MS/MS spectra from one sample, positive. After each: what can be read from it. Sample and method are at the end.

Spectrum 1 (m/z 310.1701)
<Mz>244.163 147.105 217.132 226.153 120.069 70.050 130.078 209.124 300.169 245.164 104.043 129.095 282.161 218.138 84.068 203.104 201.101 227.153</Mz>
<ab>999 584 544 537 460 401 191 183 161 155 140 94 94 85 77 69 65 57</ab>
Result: Best ion formula, uncertain: C19H21FN3+. A better scan would help confirm this. tR 2.4 min.

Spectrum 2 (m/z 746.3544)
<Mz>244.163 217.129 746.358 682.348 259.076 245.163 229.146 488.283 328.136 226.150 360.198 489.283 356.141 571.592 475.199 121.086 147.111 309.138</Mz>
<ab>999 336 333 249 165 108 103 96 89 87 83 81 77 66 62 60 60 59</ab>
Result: Best ion formula, uncertain: C35H52N7O9S+. A better scan would help confirm this. Estimated probability 0.73. tR 2.3 min.
Chance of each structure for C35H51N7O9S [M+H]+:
  CS(=O)CCC(NC(=O)C1CCC(=O)N1)C(=O)N1CCCC1C(=O)NC(Cc1ccccc1)C(=O)N1CCCC1C(=O)NC(CCCCN)C(=O)O (in silico) (12%)
  not listed (88%)
Peaks:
  m/z 746.358 precursor
  m/z 244.163 C11H22N3O3+
  m/z 226.150 C6H20N5O4+
  m/z 217.129 C8H17N4O3+
  m/z 121.086 C5H13O3+

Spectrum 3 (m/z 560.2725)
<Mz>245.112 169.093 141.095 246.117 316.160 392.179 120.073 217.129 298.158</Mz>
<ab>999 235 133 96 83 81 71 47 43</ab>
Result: Likely CC(N)C(=O)N1CCCC1C(=O)NC(Cc1ccccc1)C(=O)N1CCCC1C(=O)NC(CCC(=O)O)C(=O)O or a close isomer (C27H37N5O8, [M+H]+). A better scan would help confirm this. Estimated probability 0.70. tR 2.4 min.
Chance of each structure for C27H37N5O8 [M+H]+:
  CC(N)C(=O)N1CCCC1C(=O)NC(Cc1ccccc1)C(=O)N1CCCC1C(=O)NC(CCC(=O)O)C(=O)O (70%)
  not listed (30%)
Peaks:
  m/z 316.160 C12H22N5O5+
  m/z 245.112 C10H17N2O5+
  m/z 217.129 C8H17N4O3+

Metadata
Organism or sample type: Pseudomonas aeruginosa
Mass spectrometer: microTOF LC
Preparation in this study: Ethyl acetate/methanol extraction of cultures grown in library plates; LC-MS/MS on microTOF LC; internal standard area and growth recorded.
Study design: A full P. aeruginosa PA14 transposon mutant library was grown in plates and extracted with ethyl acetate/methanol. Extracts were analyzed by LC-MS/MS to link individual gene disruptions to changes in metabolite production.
Extract: ethyl acetate/methanol
Strain: PA14
Genotype: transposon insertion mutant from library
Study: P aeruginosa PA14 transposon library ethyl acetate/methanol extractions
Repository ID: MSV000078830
